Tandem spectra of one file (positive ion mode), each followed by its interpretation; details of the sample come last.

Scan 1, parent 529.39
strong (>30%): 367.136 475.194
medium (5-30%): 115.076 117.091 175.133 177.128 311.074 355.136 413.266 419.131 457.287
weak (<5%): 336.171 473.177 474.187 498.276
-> Low-mass fragments fit 117.091 C6H13O2+, 115.076 C6H11O2+. Retention time: 44.8 min.

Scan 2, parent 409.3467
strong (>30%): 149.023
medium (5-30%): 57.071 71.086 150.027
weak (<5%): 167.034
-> Low-mass fragments fit 71.086 C5H11+, 57.071 C4H9+. Retention time: 45.0 min.

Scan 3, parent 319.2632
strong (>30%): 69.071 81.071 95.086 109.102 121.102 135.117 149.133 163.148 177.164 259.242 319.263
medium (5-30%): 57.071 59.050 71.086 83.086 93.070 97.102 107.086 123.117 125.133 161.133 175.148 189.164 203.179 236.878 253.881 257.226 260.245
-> Low-mass fragments fit 135.117 C10H15+, 125.133 C9H17+, 123.117 C9H15+, 121.102 C9H13+, 109.102 C8H13+, 107.086 C8H11+, 97.102 C7H13+, 95.086 C7H11+, 93.070 C7H9+, 83.086 C6H11+, 81.071 C6H9+, 71.086 C5H11+, 69.071 C5H9+, 59.050 C3H7O+, 57.071 C4H9+. Retention time: 45.0 min.

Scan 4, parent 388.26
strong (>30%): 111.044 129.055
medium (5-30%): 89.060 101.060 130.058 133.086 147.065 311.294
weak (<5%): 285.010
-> Low-mass fragments fit 111.044 C6H7O2+, 101.060 C5H9O2+, 89.060 C4H9O2+. Retention time: 44.9 min.

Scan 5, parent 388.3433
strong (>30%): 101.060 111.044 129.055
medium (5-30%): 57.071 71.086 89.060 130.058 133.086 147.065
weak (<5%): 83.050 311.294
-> Low-mass fragments fit 111.044 C6H7O2+, 101.060 C5H9O2+, 89.060 C4H9O2+, 71.086 C5H11+, 57.071 C4H9+. Commonly read as 89.060 (polyethylene glycol unit), though other structures fit. Retention time: 44.8 min.

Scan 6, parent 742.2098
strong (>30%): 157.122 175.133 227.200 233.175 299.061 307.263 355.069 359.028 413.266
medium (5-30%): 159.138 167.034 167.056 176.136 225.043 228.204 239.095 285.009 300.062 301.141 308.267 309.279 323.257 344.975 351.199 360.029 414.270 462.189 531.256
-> Likely siloxane background ion. Retention time: 45.2 min.

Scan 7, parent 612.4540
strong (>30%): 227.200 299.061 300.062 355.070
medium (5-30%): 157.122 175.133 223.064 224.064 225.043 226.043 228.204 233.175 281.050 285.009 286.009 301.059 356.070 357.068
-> Likely siloxane background ion. Retention time: 45.0 min.

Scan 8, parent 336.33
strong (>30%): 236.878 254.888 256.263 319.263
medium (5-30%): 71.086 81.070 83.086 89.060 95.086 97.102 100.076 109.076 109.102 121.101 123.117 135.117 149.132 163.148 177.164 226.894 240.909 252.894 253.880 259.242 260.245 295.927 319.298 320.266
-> Low-mass fragments fit 123.117 C9H15+, 121.101 C9H13+, 109.102 C8H13+, 109.076 C6H9N2+, 100.076 C5H10NO+, 97.102 C7H13+, 95.086 C7H11+, 89.060 C4H9O2+, 83.086 C6H11+, 81.070 C6H9+, 71.086 C5H11+. Retention time: 44.8 min.

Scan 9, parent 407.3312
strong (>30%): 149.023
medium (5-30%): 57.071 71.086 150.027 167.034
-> Low-mass fragments fit 71.086 C5H11+, 57.071 C4H9+. Retention time: 44.8 min.

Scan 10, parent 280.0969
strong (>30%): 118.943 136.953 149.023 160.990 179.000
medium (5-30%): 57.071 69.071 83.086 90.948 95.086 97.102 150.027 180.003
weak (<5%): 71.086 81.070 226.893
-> Low-mass fragments fit 97.102 C7H13+, 95.086 C7H11+, 83.086 C6H11+, 69.071 C5H9+, 57.071 C4H9+. Retention time: 44.8 min.

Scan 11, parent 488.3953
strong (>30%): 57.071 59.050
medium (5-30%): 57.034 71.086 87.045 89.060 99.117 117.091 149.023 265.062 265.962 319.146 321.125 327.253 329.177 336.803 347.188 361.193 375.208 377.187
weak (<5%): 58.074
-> Low-mass fragments fit 117.091 C6H13O2+, 99.117 C7H15+, 89.060 C4H9O2+, 87.045 C4H7O2+, 71.086 C5H11+, 59.050 C3H7O+, 57.071 C4H9+. Retention time: 45.1 min.

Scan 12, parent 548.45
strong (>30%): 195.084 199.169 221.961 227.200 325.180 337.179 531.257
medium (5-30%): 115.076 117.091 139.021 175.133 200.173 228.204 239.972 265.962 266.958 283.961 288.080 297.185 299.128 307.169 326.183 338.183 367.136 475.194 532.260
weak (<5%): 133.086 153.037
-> Low-mass fragments fit 117.091 C6H13O2+, 115.076 C6H11O2+. Retention time: 45.0 min.

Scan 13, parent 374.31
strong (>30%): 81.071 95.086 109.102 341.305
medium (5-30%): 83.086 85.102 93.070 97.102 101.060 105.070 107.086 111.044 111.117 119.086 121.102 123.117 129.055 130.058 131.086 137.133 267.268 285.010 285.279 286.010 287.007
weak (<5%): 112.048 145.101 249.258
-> Low-mass fragments fit 137.133 C10H17+, 131.086 C10H11+, 123.117 C9H15+, 121.102 C9H13+, 119.086 C9H11+, 111.117 C8H15+, 111.044 C6H7O2+, 109.102 C8H13+, 107.086 C8H11+, 105.070 C8H9+, 101.060 C5H9O2+, 97.102 C7H13+, 95.086 C7H11+, 93.070 C7H9+, 85.102 C6H13+, 83.086 C6H11+, 81.071 C6H9+. Retention time: 45.1 min.

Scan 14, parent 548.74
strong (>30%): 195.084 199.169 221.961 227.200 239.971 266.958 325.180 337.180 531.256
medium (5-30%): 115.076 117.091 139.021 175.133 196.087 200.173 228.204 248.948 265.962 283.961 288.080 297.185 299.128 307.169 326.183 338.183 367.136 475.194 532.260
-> Low-mass fragments fit 117.091 C6H13O2+, 115.076 C6H11O2+. Retention time: 45.0 min.

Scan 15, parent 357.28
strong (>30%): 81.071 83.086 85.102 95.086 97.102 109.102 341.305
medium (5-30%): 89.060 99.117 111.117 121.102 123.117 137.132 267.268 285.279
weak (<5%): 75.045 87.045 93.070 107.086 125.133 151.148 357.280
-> Low-mass fragments fit 123.117 C9H15+, 121.102 C9H13+, 111.117 C8H15+, 109.102 C8H13+, 99.117 C7H15+, 97.102 C7H13+, 95.086 C7H11+, 89.060 C4H9O2+, 85.102 C6H13+, 83.086 C6H11+, 81.071 C6H9+. Retention time: 45.0 min.

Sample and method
Species: Theonella swinhoei
Acquired on: Q Exactive
Preparation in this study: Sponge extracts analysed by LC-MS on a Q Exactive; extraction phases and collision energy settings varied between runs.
Project: Theonella swinhoei (white chemotype)
Accession: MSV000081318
